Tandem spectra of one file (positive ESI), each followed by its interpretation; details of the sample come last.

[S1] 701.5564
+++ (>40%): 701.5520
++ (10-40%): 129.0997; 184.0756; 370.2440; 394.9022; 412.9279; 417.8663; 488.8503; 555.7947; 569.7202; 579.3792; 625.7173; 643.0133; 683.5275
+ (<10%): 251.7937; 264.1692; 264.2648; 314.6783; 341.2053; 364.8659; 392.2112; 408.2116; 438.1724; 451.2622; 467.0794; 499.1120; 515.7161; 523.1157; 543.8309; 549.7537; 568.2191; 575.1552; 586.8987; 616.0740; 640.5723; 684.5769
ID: Tentatively the lipid SM 34:2;O2 (C39H77N2O6P, [M+H]+). Retention 13.4 min.

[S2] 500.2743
+++ (>40%): 359.2518
++ (10-40%): 328.2710; 360.2564; 455.2278
+ (<10%): 91.0491; 93.0674; 98.0512; 105.0720; 106.0720; 107.0860; 117.0628; 129.0534; 131.0831; 134.1027; 268.2021 [C12H31NO3P+]; 285.0000; 285.2035 [C16H29O4+]; 335.1996; 339.0382; 339.8744; 345.6664; 354.8726; 359.9516; 375.8337; 390.9100; 400.2158; 436.8719; 437.1958; 449.8671; 456.2162; 457.2354; 482.2366; 482.9692; 483.2725; 498.2647; 500.2693
ID: Best ion formula, uncertain: C25H43NO7P+. Class: Glycerophospholipids. Retention 13.7 min.

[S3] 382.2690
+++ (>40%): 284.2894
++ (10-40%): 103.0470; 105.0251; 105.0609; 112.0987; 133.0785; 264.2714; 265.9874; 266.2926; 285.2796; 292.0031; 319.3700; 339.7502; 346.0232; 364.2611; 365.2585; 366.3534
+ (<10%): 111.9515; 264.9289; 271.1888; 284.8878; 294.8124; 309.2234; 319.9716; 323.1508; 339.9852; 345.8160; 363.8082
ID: Best ion formula, uncertain: C18H41NO5P+. Much of the strong signal is not assigned to this ion. Retention 13.7 min.

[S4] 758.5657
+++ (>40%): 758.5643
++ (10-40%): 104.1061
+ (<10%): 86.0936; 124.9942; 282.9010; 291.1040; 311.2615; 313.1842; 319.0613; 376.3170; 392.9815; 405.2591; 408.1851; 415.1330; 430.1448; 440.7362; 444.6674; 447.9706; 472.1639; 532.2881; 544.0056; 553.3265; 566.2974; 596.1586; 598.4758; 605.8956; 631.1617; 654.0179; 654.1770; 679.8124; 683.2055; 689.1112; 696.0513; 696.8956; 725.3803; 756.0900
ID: Tentatively the lipid PC 34:2 (C42H81NO8P, [M]+). Retention 13.8 min.

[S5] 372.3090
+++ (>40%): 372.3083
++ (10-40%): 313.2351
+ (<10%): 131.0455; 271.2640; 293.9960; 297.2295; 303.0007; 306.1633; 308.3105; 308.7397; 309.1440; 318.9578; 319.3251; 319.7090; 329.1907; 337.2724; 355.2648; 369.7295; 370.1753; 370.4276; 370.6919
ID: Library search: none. No formula scored well. Mass differences fit H2O + NH3 to 337.2724, C3H9N to 313.2351. Retention 13.8 min.

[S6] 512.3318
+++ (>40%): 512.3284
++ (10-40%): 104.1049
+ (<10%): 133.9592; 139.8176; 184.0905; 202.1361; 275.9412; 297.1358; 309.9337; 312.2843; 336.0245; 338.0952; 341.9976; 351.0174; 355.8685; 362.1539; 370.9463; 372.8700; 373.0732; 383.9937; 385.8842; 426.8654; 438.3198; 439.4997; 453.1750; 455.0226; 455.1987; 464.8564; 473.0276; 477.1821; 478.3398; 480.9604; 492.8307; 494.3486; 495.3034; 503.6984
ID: Best ion formula, uncertain: C24H51NO8P+. A better scan would help confirm this. Retention 13.8 min.

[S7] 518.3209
+++ (>40%): 518.3226 [precursor]
++ (10-40%): 104.1054 [C5H14NO+]; 500.3090 [C26H47NO6P+ loss of H2O]
+ (<10%): 86.0888; 91.0540; 93.0658; 97.0736; 98.9788; 105.1039; 109.1048; 124.9988 [C2H6O4P+]; 135.9622; 184.0764; 335.2419; 336.1659; 346.4170; 370.7769; 385.8875; 386.9045; 411.8610; 412.9785; 414.9825; 440.7572; 441.9469; 442.9095; 449.9420; 450.2201; 457.2227; 461.2761; 477.0367; 500.7574; 501.3101; 502.3228; 505.9239; 512.8111; 516.2706
ID: Tentatively the lipid LPC 18:3 (C26H48NO7P, [M+H]+). Retention 13.9 min.

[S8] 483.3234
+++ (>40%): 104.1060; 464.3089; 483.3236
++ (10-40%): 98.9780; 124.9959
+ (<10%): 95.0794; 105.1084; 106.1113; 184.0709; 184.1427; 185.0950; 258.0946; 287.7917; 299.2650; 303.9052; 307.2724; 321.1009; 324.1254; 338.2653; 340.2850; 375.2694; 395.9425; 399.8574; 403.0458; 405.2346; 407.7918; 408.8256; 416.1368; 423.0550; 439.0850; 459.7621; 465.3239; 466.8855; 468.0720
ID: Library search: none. Ranked ion formulas (unconfirmed): C26H47N2O4S+ (score 0.11, explains 61%). Low-mass fragments fit 104.1060 C5H14NO+. Commonly read as 104.1060 (choline), though other structures fit. Retention 14.4 min.

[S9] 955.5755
+++ (>40%): 478.2938; 479.3002
++ (10-40%): 95.0780; 138.0531 [C7H8NO2+]; 274.1164; 291.0452; 320.2590; 337.2684 [C16H37N2O5+]; 338.2671 [C20H36NO3+]; 366.1362; 368.1561; 368.8383; 371.1686; 374.1322; 395.0331; 400.2686; 402.1565; 414.1972; 434.1788; 439.9150; 445.9664; 460.2769; 480.2804; 482.2228; 498.3450; 501.2645; 505.8676; 510.1795; 613.2007; 709.1431; 715.9966; 716.8986; 752.7599; 844.1392; 906.1503; 914.2378
ID: Best ion formula, uncertain: C46H89N2O14P2+. A better scan would help confirm this. Retention 14.5 min.

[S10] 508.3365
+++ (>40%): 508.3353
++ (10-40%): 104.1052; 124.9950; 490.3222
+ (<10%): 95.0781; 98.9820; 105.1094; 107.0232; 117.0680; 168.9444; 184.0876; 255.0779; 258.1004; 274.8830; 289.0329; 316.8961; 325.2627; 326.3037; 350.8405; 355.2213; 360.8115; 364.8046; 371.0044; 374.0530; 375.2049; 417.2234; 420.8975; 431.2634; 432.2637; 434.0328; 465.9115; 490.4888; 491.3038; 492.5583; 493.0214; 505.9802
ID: Tentatively the lipid LPC 17:1 (C25H50NO7P, [M+H]+). Retention 14.9 min.

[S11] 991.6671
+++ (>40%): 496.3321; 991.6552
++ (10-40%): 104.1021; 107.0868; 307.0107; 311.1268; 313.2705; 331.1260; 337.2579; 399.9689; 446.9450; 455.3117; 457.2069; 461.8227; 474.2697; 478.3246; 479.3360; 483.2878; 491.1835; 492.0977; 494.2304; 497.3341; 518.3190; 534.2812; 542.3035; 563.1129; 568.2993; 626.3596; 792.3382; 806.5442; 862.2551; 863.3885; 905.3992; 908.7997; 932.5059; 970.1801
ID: Best ion formula, uncertain: C48H101N2O14P2+. This ion alone may not settle the call. Retention 15.0 min.

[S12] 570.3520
+++ (>40%): 570.3552 [precursor]
++ (10-40%): 104.1057 [C5H14NO+]; 552.3422 [C30H51NO6P+ loss of H2O]
+ (<10%): 93.0638; 98.9704; 105.1027; 124.9946; 125.9966; 227.9207; 259.1227; 295.0367; 302.9251; 307.2139; 333.1091 [C14H22O7P+]; 340.2828 [C20H38NO3+]; 360.1404; 361.2780; 363.2814; 368.8484; 368.9949; 383.9109; 386.2931; 397.2223; 414.2857; 415.1266; 422.9314; 493.2458; 496.9207; 503.9207; 508.8698; 539.1406; 539.2637; 546.0435; 553.3320 [C30H50O7P+ loss of NH3]; 555.4022; 568.3446
ID: Tentatively the lipid LPC 22:5 (C30H52NO7P, [M+H]+). Retention 15.2 min.

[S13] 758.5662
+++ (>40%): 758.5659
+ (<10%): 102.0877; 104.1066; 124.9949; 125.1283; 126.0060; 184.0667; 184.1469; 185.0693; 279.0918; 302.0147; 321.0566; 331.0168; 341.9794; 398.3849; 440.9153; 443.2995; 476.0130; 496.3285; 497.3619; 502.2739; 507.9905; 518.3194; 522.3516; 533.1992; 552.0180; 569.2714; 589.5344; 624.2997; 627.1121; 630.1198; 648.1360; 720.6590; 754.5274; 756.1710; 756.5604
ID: Best ion formula, uncertain: C42H81NO8P+. Retention 15.5 min.

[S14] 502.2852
+++ (>40%): 459.2421 [C21H41NaO7P+ loss of C2H5N]
++ (10-40%): 262.2477 [C16H33NNa+]; 363.2882; 460.2449
+ (<10%): 95.0784; 101.9486; 271.1931; 285.3162 [C19H41O+]; 288.0473; 323.7474; 338.8858; 339.2790; 352.8481; 370.1767 [C16H30NNaO5P+ loss of C7H16O2]; 373.9286; 374.8557; 377.1478; 378.8291; 383.8933; 384.9350; 394.1073; 406.8490; 417.4764; 419.7203; 441.2335 [C21H39NaO6P+ loss of C2H7NO]; 443.2097; 455.8708; 457.1585; 459.5379; 459.8622; 460.0704; 460.7003; 479.3293; 481.3460; 484.2780; 499.8135
ID: Tentatively the lipid LPE 18:1 (C23H46NO7P, [M+Na]+). Retention 15.6 min.

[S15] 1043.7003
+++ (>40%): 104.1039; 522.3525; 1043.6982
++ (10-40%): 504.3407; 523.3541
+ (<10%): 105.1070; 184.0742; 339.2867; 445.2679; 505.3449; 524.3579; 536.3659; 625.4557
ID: The ion is C52H105N2O14P2+. Much of the strong signal is not assigned to this ion. Retention 15.8 min.

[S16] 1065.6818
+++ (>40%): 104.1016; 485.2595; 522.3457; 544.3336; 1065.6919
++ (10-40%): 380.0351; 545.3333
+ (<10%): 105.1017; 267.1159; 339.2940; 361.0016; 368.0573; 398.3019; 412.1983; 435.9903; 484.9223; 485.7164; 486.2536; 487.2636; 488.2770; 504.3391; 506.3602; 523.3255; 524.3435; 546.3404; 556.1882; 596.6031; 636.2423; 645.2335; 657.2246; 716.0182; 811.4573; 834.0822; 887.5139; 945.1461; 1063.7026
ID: The ion is C52H104N2NaO14P2+. This ion alone may not settle the call. Much of the strong signal is not assigned to this ion. Retention 15.8 min.

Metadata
Source: Homo sapiens
MS platform: micrOTOF-Q II
Study design: Hospitalized patients with moderate or severe COVID-19 were enrolled in a randomized trial of chloroquine plus placebo versus chloroquine plus colchicine. Blood samples were profiled by LC-MS metabolomics to describe the clinical profile and systemic inflammation.
Material: blood
Method: reverse phase C18, ESI positive, micrOTOF-Q II
Clinical group: COVID-19 (SARS-CoV-2), hospitalized
Extract: acetonitrile-methanol (1:1)
Data set: Randomized clinical trial for the treatment of moderate to severe cases of the disease caused by the new coronavirus-2019 with chloroquine and placebo versus chloroquine and colchicine
Accession: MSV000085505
